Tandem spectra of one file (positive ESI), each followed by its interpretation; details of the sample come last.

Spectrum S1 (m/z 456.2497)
59.049:86[C3H7O+] 69.033:66[C4H5O+] 71.049:82[C4H7O+] 81.070:65[C6H9+] 85.065:96[C5H9O+] 93.070:68[C7H9+] 95.086:120[C7H11+] 97.065:246[C6H9O+] 99.044:228[C5H7O2+] 99.080:107[C6H11O+] 101.060:124[C5H9O2+] 109.065:66[C7H9O+] 111.080:92[C7H11O+] 113.060:120[C6H9O2+] 121.101:108 123.042:149 123.080:136 131.070:95[C6H11O3+] 202.078:512 209.078:87 257.128:443[C15H17N2O2+] 285.123:249[C16H17N2O3+] 303.134:754[C16H19N2O4+] 394.201:383[C24H28NO4+] 411.228:109[C24H31N2O4+] 421.211:108[C25H29N2O4+] 439.223:228[C25H31N2O5+] 456.249:999[C25H34N3O5+ (precursor)]
Interpretation: The ion is C25H34N3O5+. This scan alone may not settle the call. Retention time: 7.1 min.

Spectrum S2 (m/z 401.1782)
95.085:93[C7H11+] 97.065:106[C6H9O+] 99.044:68[C5H7O2+] 101.060:53[C5H9O2+] 107.085:54[C8H11+] 109.065:51[C7H9O+] 111.080:54[C7H11O+] 121.062:238[C6H10NaO+] 121.101:52 123.042:999[C5H8NaO2+] 123.080:93 125.021:67[C4H6NaO3+] 125.096:57 137.057:609[C6H10NaO2+] 164.081:106 165.052:95[C7H10NaO3+] 179.068:206[C8H12NaO3+] 181.083:94[C8H14NaO3+] 195.099:95[C9H16NaO3+] 197.078:445[C8H14NaO4+] 202.078:490 203.081:60 211.094:409[C9H16NaO4+] 253.105:94[C11H18NaO5+] 255.120:99[C11H20NaO5+] 271.115:213[C11H20NaO6+] 327.142:54[C14H24NaO7+] 401.179:233[C17H30NaO9+ (precursor)]
Interpretation: Likely formula C17H30O9 ([M+Na]+, ion C17H30NaO9+). Retention time: 7.1 min.

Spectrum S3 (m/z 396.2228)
55.054:204[C4H7+] 57.034:282[C3H5O+] 59.049:175[C3H7O+] 67.054:138[C5H7+] 69.033:120[C4H5O+] 69.070:172[C5H9+] 71.049:374[C4H7O+] 73.065:140[C4H9O+] 81.070:141[C6H9+] 83.049:134[C5H7O+] 85.065:157[C5H9O+] 87.044:146[C4H7O2+] 93.070:127[C7H9+] 95.086:239[C7H11+] 97.065:726[C6H9O+] 99.044:614[C5H7O2+] 101.060:345[C5H9O2+] 109.101:161[C8H13+] 111.080:225[C7H11O+] 113.060:330[C6H9O2+] 115.075:185[C6H11O2+] 123.080:286 125.096:122 131.070:196[C6H11O3+] 137.096:119 202.078:999 209.078:236 229.144:156[C12H21O4+]
Interpretation: Likely formula C17H30O9 ([M+NH4]+, ion C17H34NO9+). Retention time: 7.1 min.

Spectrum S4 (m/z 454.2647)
55.054:237[C4H7+] 57.034:215[C3H5O+] 59.049:233[C3H7O+] 67.054:159[C5H7+] 69.070:137[C5H9+] 71.049:221[C4H7O+] 73.065:138[C4H9O+] 79.054:121[C6H7+] 81.070:136[C6H9+] 85.028:146[C4H5O2+] 85.065:144[C5H9O+] 93.070:140[C7H9+] 95.086:279[C7H11+] 97.065:939[C6H9O+] 99.044:999[C5H7O2+] 101.060:386[C5H9O2+] 107.085:123[C8H11+] 109.065:123[C7H9O+] 111.080:270[C7H11O+] 113.060:494[C6H9O2+] 115.075:232[C6H11O2+] 121.101:154 123.042:175 123.080:450 131.070:225[C6H11O3+] 157.086:151[C8H13O3+] 202.078:549 209.078:150
Interpretation: Likely formula C20H36O10 ([M+NH4]+, ion C20H40NO10+). Retention time: 7.2 min.

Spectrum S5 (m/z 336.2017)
55.054:201[C4H7+] 57.033:122[C3H5O+] 59.049:283[C3H7O+] 69.033:133[C4H5O+] 69.070:167[C5H9+] 73.065:120[C4H9O+] 81.070:142[C6H9+] 83.049:120[C5H7O+] 85.028:127[C4H5O2+] 85.065:190[C5H9O+] 95.086:377[C7H11+] 97.065:999[C6H9O+] 99.044:438[C5H7O2+] 99.080:229[C6H11O+] 101.060:845[C5H9O2+] 109.065:234[C7H9O+] 109.101:152[C8H13+] 111.044:146[C6H7O2+] 113.060:346[C6H9O2+] 115.075:511[C6H11O2+] 121.101:161 123.080:626 125.060:222[C7H9O2+] 131.070:161[C6H11O3+] 141.091:113[C8H13O2+] 169.086:218[C9H13O3+] 202.078:416 318.243:118
Interpretation: Likely formula C15H26O7 ([M+NH4]+, ion C15H30NO7+). Retention time: 7.2 min.

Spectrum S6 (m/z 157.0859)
43.018:475[C2H3O+] 55.054:242[C4H7+] 69.070:377[C5H9+] 73.065:110[C4H9O+] 83.086:309[C6H11+] 85.028:159[C4H5O2+] 93.070:177[C7H9+] 95.086:190[C7H11+] 97.008:157 97.065:999[C6H9O+] 97.101:382 99.044:442[C5H7O2+] 99.080:139[C6H11O+] 106.992:435 111.080:430[C7H11O+] 111.117:122 115.075:122[C6H11O2+] 115.964:300 121.101:162 125.002:813 125.060:175[C7H9O2+] 125.096:176 130.008:148 139.075:284[C8H11O2+] 139.112:162 142.078:262 148.018:310 157.086:223[C8H13O3+ (precursor)]
Interpretation: Likely formula C8H12O3 ([M+H]+, ion C8H13O3+). Retention time: 7.2 min.

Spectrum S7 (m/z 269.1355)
81.070:97[C6H9+] 83.085:85[C6H11+] 93.070:74[C7H9+] 95.085:134[C7H11+] 97.065:115[C6H9O+] 99.080:63[C6H11O+] 107.085:101[C8H11+] 109.065:87[C7H9O+] 109.101:133[C8H13+] 111.044:79[C6H7O2+] 111.080:75[C7H11O+] 113.060:155[C6H9O2+] 121.101:131 123.042:133[C5H8NaO2+] 123.080:275 123.117:93 125.096:128 137.096:105 147.117:83[C11H15+] 149.096:84[C10H13O+] 163.112:77[C11H15O+] 165.091:117[C10H13O2+] 181.083:137[C8H14NaO3+] 191.107:89[C12H15O2+] 202.078:258 223.169:65 233.154:88 269.136:999[C12H22NaO5+ (precursor)]
Interpretation: Best ion formula, uncertain: C12H22NaO5+. This ion alone may not settle the call. Retention time: 7.2 min.

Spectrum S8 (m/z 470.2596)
55.054:219[C4H7+] 57.034:260[C3H5O+] 59.049:230[C3H7O+] 67.054:125[C5H7+] 69.034:145[C4H5O+] 71.049:385[C4H7O+] 73.065:129[C4H9O+] 79.054:123[C6H7+] 81.070:124[C6H9+] 83.049:137[C5H7O+] 85.028:134[C4H5O2+] 85.065:175[C5H9O+] 93.070:153[C7H9+] 95.049:116[C6H7O+] 95.086:264[C7H11+] 97.065:978[C6H9O+] 99.044:930[C5H7O2+] 101.060:235[C5H9O2+] 109.065:174[C7H9O+] 111.080:237[C7H11O+] 113.060:498[C6H9O2+] 115.075:153[C6H11O2+] 123.042:264 123.080:255 131.070:143[C6H11O3+] 137.096:123 202.078:999 209.078:162
Interpretation: Likely formula C20H36O11 ([M+NH4]+, ion C20H40NO11+). Retention time: 7.2 min.

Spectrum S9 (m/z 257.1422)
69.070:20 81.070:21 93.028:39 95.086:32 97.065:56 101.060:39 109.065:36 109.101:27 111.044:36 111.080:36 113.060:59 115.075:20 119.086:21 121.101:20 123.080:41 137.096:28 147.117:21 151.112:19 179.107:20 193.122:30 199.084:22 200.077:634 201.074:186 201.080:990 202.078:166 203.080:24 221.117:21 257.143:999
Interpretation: Mass differences fit C4H8 to 201.080. Small ions: 97.065 C6H9O+. Retention time: 7.3 min.

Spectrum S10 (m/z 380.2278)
55.054:208[C4H7+] 59.049:276[C3H7O+] 67.054:137[C5H7+] 69.070:199[C5H9+] 71.049:272[C4H7O+] 73.065:199[C4H9O+] 81.070:202[C6H9+] 83.049:160[C5H7O+] 85.028:157[C4H5O2+] 85.065:175[C5H9O+] 93.070:161[C7H9+] 95.049:166[C6H7O+] 95.086:328[C7H11+] 97.065:932[C6H9O+] 99.044:776[C5H7O2+] 99.080:212[C6H11O+] 101.060:479[C5H9O2+] 109.065:202[C7H9O+] 109.101:202[C8H13+] 111.080:334[C7H11O+] 113.060:529[C6H9O2+] 115.075:279[C6H11O2+] 121.101:179 123.080:423 131.070:192[C6H11O3+] 137.096:193 202.078:999 203.081:157
Interpretation: Likely formula C17H30O8 ([M+NH4]+, ion C17H34NO8+). Retention time: 7.4 min.

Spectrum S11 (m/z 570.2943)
67.054:198[C5H7+] 69.070:90[C5H9+] 81.070:391[C6H9+] 83.086:101[C6H11+] 93.070:89[C7H9+] 95.085:481[C7H11+] 97.065:196[C6H9O+] 99.044:155[C5H7O2+] 99.080:96[C6H11O+] 107.086:115[C8H11+] 109.101:240[C8H13+] 113.060:80[C6H9O2+] 119.085:98[C9H11+] 121.101:155 123.080:89 123.117:197 127.112:126[C8H15O+] 133.101:145[C10H13+] 135.117:169[C10H15+] 137.132:121[C10H17+] 147.117:71[C11H15+] 151.148:200[C11H19+] 161.133:171[C12H17+] 202.078:350 217.195:918[C16H25+] 235.206:999[C16H27O+] 309.242:288[C19H33O3+] 327.253:92[C19H35O4+]
Interpretation: Likely formula C25H44O11S ([M+NH4]+, ion C25H48NO11S+). Retention time: 7.4 min.

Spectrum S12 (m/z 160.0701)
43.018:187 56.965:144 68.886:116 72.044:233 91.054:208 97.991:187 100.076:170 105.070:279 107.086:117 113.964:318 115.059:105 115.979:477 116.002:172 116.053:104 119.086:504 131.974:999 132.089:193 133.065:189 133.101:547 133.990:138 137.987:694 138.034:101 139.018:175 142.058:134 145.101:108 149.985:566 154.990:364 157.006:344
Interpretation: Small ions: 72.044 C3H6NO+, 43.018 C2H3O+. Retention time: 7.5 min.

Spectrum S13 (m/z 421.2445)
55.054:29 59.049:30 69.070:39 81.070:42[C6H9+] 83.086:45[C6H11+] 85.101:33 93.070:38 95.085:64[C7H11+] 97.065:83[C6H9O+] 99.044:61[C5H7O2+] 101.060:47[C5H9O2+] 107.085:36 109.065:40[C7H9O+] 109.101:45[C8H13+] 111.080:44[C7H11O+] 113.060:48[C6H9O2+] 113.096:51[C7H13O+] 121.101:65 123.080:92 137.096:31 139.112:38 153.041:999[C5H5N4O2+] 155.107:43[C9H15O2+] 202.078:313 203.080:38 205.195:34 251.201:41[C16H27O2+] 403.234:73[C21H31N4O4+]
Interpretation: Likely formula C21H32N4O5 ([M+H]+, ion C21H33N4O5+). This scan alone may not settle the call. Retention time: 7.5 min.

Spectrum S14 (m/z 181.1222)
43.018:81[C2H3O+] 81.070:74[C6H9+] 93.070:50[C7H9+] 95.086:403[C7H11+] 97.969:76 107.085:118[C8H11+] 109.065:99[C7H9O+] 109.101:121[C8H13+] 113.060:135[C6H9O2+] 113.964:699 119.085:105[C9H11+] 121.101:95 123.080:999 123.117:102 125.060:132[C7H9O2+] 125.096:55 131.974:200 135.117:92[C10H15+] 137.096:241 137.124:110 138.995:49 141.959:205 147.080:53[C10H11O+] 154.990:202 159.969:175 163.112:44[C11H15O+] 165.091:170[C10H13O2+] 165.119:85
Interpretation: The ion is C11H17O2+. This scan alone may not settle the call. Retention time: 7.5 min.

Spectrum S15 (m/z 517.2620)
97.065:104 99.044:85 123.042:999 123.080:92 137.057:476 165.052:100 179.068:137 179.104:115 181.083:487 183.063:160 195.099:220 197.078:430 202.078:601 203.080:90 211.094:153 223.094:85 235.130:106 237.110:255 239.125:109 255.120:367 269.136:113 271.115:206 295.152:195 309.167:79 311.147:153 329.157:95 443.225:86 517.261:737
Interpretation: Small ions: 99.044 C5H7O2+, 97.065 C6H9O+. Formula candidates: C23H42NaO11+ 0.34. Retention time: 7.5 min.

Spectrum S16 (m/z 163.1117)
43.018:53[C2H3O+] 45.033:53[C2H5O+] 57.033:31 57.070:53[C4H9+] 69.034:44[C4H5O+] 69.070:39[C5H9+] 79.054:34 80.945:30 81.070:42[C6H9+] 89.060:37 91.054:46[C7H7+] 93.070:151[C7H9+] 95.086:32 105.033:207[C7H5O+] 105.070:94[C8H9+] 107.085:360[C8H11+] 116.966:178 117.070:58[C9H9+] 119.085:50[C9H11+] 121.065:71[C8H9O+] 121.101:272 135.080:157[C9H11O+] 135.117:227[C10H15+] 139.982:885 145.065:40 145.101:337[C11H13+] 156.997:50 163.112:999[C11H15O+ (precursor)]
Interpretation: Best ion formula, uncertain: C11H15O+. Retention time: 7.5 min.

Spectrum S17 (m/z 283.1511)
69.070:102[C5H9+] 81.070:89[C6H9+] 83.086:64[C6H11+] 93.070:72[C7H9+] 95.086:159[C7H11+] 97.065:126[C6H9O+] 101.060:62[C5H9O2+] 107.085:104[C8H11+] 109.065:103[C7H9O+] 109.101:148[C8H13+] 111.044:102[C6H7O2+] 111.080:92[C7H11O+] 113.060:124[C6H9O2+] 121.101:111 123.042:61[C5H8NaO2+] 123.080:309 125.060:60[C7H9O2+] 125.096:68 135.117:63[C10H15+] 137.096:140 139.075:75[C8H11O2+] 179.107:64[C11H15O2+] 202.078:136 205.122:60[C13H17O2+] 209.078:119[C9H14NaO4+] 225.112:61 247.169:66 283.152:999[C13H24NaO5+ (precursor)]
Interpretation: Best ion formula, uncertain: C13H24NaO5+. This ion alone may not settle the call. Retention time: 7.5 min.

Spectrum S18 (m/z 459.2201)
97.065:99[C6H9O+] 99.044:119[C5H7O2+] 109.101:72[C8H13+] 113.060:74[C6H9O2+] 123.042:999[C5H8NaO2+] 123.080:85 137.057:408[C6H10NaO2+] 138.065:101 165.052:68[C7H10NaO3+] 177.089:84[C9H14NaO2+] 179.068:122[C8H12NaO3+] 181.084:252[C8H14NaO3+] 183.063:241[C7H12NaO4+] 195.099:134[C9H16NaO3+] 197.078:424[C8H14NaO4+] 202.078:272 211.094:159[C9H16NaO4+] 237.110:169[C11H18NaO4+] 239.089:62[C10H16NaO5+] 251.126:86[C12H20NaO4+] 253.105:70[C11H18NaO5+] 255.120:300[C11H20NaO5+] 269.136:214[C12H22NaO5+] 271.115:162[C11H20NaO6+] 311.147:141[C14H24NaO6+] 329.157:189[C14H26NaO7+] 385.184:111[C17H30NaO8+] 459.219:530[C20H36NaO10+ (precursor)]
Interpretation: Likely formula C20H36O10 ([M+Na]+, ion C20H36NaO10+). Retention time: 7.6 min.

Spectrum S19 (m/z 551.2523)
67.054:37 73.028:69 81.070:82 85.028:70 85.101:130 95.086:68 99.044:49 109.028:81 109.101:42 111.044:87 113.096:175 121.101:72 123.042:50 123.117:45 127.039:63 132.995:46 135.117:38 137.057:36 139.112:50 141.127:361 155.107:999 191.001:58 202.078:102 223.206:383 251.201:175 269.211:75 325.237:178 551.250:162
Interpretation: Small ions: 155.107 C9H15O2+, 141.127 C9H17O+, 127.039 C6H7O3+, 113.096 C7H13O+, 111.044 C6H7O2+, 109.028 C6H5O2+, 95.086 C7H11+, 85.101 C6H13+, 85.028 C4H5O2+, 81.070 C6H9+, 73.028 C3H5O2+. Formula candidates: C25H43O11S+ 0.09. Retention time: 7.6 min.

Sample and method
Source given for the study: environmental samples
Preparation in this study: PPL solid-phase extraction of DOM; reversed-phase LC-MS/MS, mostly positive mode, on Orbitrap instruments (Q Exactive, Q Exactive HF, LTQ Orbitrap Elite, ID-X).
Extract: PPL solid-phase extraction
Method: laboratory 19
Material: algae extract
Project: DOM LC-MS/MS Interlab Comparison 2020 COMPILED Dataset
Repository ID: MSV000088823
